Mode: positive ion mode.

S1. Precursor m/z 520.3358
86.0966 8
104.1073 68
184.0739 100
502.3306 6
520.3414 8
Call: Tentatively the lipid LPC 18:2 (C26H50NO7P, [M+H]+). Confidence 0.66. RT 2.9 min. CE 27.5.
Peak assignments: 86.0966: C5H12N+; 104.1073: C5H14NO+; 184.0739: C5H15NO4P+; 502.3306: C26H49NO6P+ loss of H2O; 520.3414: C26H51NO7P+ precursor

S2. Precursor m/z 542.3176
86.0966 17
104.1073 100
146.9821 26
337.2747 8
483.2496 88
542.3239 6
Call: Likely formula C26H50NO7P ([M+Na]+, ion C26H50NNaO7P+). Confidence 0.99. RT 2.9 min. CE 27.5.
Peak assignments: 86.0966: C5H12N+; 104.1073: C5H14NO+; 146.9821: C2H5NaO4P+; 483.2496: C23H41NaO7P+ loss of C3H9N; 542.3239: C26H50NNaO7P+ precursor

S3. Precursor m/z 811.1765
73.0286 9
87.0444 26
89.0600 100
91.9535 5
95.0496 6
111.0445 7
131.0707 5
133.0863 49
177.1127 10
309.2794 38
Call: By mass alone: 89.0600 C4H9O2+, 87.0444 C4H7O2+, 73.0286 C3H5O2+. No confident formula. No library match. The spectrum may be mixed. RT 2.9 min. CE 27.5.

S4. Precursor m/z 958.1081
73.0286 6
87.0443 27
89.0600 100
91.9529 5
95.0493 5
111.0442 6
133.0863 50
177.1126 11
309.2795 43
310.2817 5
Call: By mass alone: 89.0600 C4H9O2+, 87.0443 C4H7O2+, 73.0286 C3H5O2+. No confident formula. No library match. The spectrum may be mixed. RT 2.9 min. CE 27.5.

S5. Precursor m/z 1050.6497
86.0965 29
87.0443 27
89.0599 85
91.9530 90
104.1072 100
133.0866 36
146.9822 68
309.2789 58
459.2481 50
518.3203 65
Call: By mass alone: 104.1072 C5H14NO+, 89.0599 C4H9O2+, 87.0443 C4H7O2+, 86.0965 C5H12N+. No confident formula. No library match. RT 2.9 min. CE 27.5.

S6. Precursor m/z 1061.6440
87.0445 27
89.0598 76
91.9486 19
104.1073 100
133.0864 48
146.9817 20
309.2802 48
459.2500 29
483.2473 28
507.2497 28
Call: Probably LPC 18:2, C26H50NO7P, as [2M+Na]+. Another ion of the same compound would help confirm this. Confidence 0.78. RT 2.9 min. CE 27.5.
Peak assignments: 87.0445: C4H7O2+; 104.1073: C5H14NO+

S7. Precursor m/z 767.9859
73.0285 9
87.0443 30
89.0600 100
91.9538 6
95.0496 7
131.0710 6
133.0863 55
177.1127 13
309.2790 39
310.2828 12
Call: By mass alone: 89.0600 C4H9O2+, 87.0443 C4H7O2+, 73.0285 C3H5O2+. No confident formula. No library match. The spectrum may be mixed. RT 2.9 min. CE 27.5.

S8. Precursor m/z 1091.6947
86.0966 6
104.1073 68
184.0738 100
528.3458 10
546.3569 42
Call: Tentative composition C56H105N2O14P2+. Confidence 0.66. RT 2.9 min. CE 27.5.
Peak assignments: 86.0966: C5H12N+; 104.1073: C5H14NO+; 184.0738: C5H15NO4P+

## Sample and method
Organism or sample type: Mus musculus
Acquired on: Thermo Q Exactive Orbitrap
Treatment: vehicle
Medium: linoleic acid-enriched diet
Material: blood plasma
Sample: sample source: Plasma
Title: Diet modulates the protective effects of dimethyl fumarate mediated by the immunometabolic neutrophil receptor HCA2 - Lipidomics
